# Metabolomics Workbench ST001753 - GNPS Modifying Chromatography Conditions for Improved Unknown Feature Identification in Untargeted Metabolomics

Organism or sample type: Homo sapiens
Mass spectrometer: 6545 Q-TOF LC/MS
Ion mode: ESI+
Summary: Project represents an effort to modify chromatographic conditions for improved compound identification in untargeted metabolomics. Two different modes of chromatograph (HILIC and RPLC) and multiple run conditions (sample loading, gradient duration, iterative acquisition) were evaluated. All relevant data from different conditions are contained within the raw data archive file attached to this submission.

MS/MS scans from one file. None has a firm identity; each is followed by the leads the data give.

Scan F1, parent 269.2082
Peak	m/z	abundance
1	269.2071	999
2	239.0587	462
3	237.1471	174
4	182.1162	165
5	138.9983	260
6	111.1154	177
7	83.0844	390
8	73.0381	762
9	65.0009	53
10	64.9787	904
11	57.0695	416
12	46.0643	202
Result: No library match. No formula scored well. Low-mass fragments fit 83.0844 C6H11+, 57.0695 C4H9+, 46.0643 C2H8N+.

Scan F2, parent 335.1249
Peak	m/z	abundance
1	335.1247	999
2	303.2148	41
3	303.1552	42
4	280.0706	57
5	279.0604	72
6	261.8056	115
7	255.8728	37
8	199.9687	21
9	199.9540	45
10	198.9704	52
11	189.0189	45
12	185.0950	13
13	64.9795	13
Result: Tentative composition C19H20NaO4+.

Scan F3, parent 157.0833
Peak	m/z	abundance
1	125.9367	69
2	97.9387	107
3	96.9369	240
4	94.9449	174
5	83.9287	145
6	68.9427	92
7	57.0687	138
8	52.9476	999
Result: Reads as inorganic or metal-containing ion.

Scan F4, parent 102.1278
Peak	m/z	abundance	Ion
1	102.1277	541	C6H16N+ (precursor)
2	74.0967	578	C4H12N+
3	72.0812	290	C4H10N+
4	58.0655	999	C3H8N+
5	57.9349	67
6	46.0657	430	C2H8N+
7	44.0503	118	C2H6N+
Result: Likely Triethylamine, CCN(CC)CC (C6H15N, [M+H]+). Class: Organonitrogen compounds.
Possible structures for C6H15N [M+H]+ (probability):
- Triethylamine, CCN(CC)CC, p=80%
- other, p=20%

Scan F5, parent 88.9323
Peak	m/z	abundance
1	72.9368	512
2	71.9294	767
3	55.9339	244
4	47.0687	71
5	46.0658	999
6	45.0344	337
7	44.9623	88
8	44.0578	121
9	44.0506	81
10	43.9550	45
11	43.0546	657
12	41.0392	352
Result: Probably not a sample metabolite as such: iron adduct ion, FeHO2+.

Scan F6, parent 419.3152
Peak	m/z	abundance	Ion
1	387.1312	65
2	149.0216	883
3	117.0697	41	C9H9+
4	86.1037	50
5	85.1016	590	C6H13+
6	73.0461	46
7	71.0855	999	C5H11+
8	64.9773	76
9	57.0700	461	C4H9+
10	43.0543	56	C3H7+
Result: Tentative composition C26H43O4+. This spectrum alone may not be enough to confirm it.

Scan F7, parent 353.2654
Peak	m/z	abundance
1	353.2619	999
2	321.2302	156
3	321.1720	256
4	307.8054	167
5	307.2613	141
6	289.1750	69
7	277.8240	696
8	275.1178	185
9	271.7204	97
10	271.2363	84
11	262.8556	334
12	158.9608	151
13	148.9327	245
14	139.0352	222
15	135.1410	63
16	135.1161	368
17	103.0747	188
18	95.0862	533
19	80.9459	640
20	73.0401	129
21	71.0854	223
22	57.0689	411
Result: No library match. No formula scored well. Low-mass fragments fit 135.1161 C10H15+, 95.0862 C7H11+, 73.0401 C2H5N2O+, 71.0854 C5H11+, 57.0689 C4H9+.

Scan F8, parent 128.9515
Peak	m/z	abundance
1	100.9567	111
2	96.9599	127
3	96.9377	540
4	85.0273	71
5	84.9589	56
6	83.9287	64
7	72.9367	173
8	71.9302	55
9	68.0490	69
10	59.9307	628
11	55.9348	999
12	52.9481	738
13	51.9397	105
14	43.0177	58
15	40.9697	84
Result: Reads as inorganic or metal-containing ion.

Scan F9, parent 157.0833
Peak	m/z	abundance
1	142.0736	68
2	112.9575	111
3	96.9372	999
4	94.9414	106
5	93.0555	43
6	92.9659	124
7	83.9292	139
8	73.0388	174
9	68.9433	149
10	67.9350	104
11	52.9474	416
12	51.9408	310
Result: Reads as inorganic or metal-containing ion.

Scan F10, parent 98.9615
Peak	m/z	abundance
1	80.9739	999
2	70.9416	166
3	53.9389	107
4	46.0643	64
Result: Reads as inorganic or metal-containing ion.

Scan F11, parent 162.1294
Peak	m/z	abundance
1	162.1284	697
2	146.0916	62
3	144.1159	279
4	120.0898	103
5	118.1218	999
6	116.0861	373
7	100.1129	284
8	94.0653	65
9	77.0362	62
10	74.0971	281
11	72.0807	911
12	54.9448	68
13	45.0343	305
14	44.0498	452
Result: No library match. No formula scored well. Low-mass fragments fit 94.0653 C6H8N+, 72.0807 C4H10N+, 44.0498 C2H6N+.

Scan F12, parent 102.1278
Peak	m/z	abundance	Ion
1	102.1278	575	C6H16N+ (precursor)
2	74.0963	397	C4H12N+
3	72.0809	282	C4H10N+
4	58.0652	999	C3H8N+
5	57.0696	160	C4H9+
6	46.0655	673	C2H8N+
7	46.0294	51
8	44.0497	184	C2H6N+
9	41.0388	87	C3H5+
Result: Likely Triethylamine, CCN(CC)CC (C6H15N, [M+H]+).
Possible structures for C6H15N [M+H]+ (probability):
- Triethylamine, CCN(CC)CC, p=80%
- other, p=20%

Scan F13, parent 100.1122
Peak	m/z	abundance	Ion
1	100.1125	186	C6H14N+ (precursor)
2	83.0867	64
3	72.9376	140
4	72.0810	205	C4H10N+
5	71.9538	49
6	71.9294	65
7	70.0658	50	C4H8N+
8	67.9349	52
9	58.0290	283
10	55.0553	306
11	45.0327	42
12	44.0502	999	C2H6N+
13	41.0391	59	C3H5+
Result: Tentative composition C6H14N+. This spectrum alone may not be enough to confirm it.
Possible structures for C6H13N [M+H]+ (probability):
- CC1CCCCN1, p=9%
- Cyclohexylamine, NC1CCCCC1, p=5%
- other, p=86%

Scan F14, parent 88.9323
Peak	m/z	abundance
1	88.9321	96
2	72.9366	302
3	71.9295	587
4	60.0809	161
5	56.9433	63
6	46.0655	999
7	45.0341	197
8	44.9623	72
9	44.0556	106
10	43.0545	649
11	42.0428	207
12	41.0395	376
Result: Probably not a sample metabolite as such: iron adduct ion, FeHO2+.

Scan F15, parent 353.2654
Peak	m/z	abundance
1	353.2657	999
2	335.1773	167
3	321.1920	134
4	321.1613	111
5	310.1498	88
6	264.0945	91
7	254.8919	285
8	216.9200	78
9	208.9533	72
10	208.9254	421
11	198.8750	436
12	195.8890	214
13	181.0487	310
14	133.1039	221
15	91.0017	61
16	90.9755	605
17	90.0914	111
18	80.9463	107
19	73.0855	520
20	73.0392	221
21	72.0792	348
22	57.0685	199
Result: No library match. No formula scored well. Low-mass fragments fit 90.0914 C4H12NO+, 73.0392 C2H5N2O+.

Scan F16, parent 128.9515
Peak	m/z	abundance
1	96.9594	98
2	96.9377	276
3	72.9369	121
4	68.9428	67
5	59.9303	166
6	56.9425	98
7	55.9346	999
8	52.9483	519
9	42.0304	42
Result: Reads as inorganic or metal-containing ion.

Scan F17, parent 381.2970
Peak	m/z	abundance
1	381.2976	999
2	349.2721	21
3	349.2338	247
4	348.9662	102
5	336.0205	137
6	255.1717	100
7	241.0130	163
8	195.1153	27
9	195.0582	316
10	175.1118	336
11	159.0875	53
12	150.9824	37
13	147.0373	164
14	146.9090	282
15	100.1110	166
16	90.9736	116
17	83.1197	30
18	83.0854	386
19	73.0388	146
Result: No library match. No formula scored well. Low-mass fragments fit 100.1110 C6H14N+, 83.0854 C6H11+, 73.0388 C2H5N2O+.

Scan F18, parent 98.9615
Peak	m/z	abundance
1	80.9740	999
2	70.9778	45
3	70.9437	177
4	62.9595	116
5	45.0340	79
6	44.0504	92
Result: Reads as inorganic or metal-containing ion.

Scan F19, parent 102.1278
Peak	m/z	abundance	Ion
1	102.1272	564	C6H16N+ (precursor)
2	74.0971	657	C4H12N+
3	73.0887	43
4	72.0811	216	C4H10N+
5	58.0653	999	C3H8N+
6	57.0694	63	C4H9+
7	46.0655	945	C2H8N+
8	46.0291	61
9	44.0504	92
Result: Likely Triethylamine, CCN(CC)CC (C6H15N, [M+H]+).
Possible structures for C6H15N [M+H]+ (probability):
- Triethylamine, CCN(CC)CC, p=80%
- other, p=20%

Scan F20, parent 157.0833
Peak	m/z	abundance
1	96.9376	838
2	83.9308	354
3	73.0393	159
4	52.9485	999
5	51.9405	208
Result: Reads as inorganic or metal-containing ion.

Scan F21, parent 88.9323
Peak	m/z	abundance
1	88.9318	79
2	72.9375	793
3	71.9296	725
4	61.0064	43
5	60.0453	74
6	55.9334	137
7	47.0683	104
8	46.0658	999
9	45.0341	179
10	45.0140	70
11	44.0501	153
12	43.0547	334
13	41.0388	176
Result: Probably not a sample metabolite as such: iron adduct ion, FeHO2+.

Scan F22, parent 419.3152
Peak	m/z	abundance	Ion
1	401.9190	51
2	237.0807	41
3	149.0235	368	C8H5O3+
4	85.1008	200	C6H13+
5	71.0861	999	C5H11+
6	57.0699	440	C4H9+
7	43.0547	211	C3H7+
Result: [M+H]+ of C26H42O4; a weak lead is Diisononyl phthalate, CC(C)CCCCCCOC(=O)c1ccccc1C(=O)OCCCCCCC(C)C or something close to it. Class: Benzene and substituted derivatives.
Possible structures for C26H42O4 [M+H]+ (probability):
- Diisononyl phthalate, CC(C)CCCCCCOC(=O)c1ccccc1C(=O)OCCCCCCC(C)C, p=69%
- Bis(3,5,5-trimethylhexyl) phthalate, CC(CCOC(=O)c1ccccc1C(=O)OCCC(C)CC(C)(C)C)CC(C)(C)C, p=8%
- other, p=23%
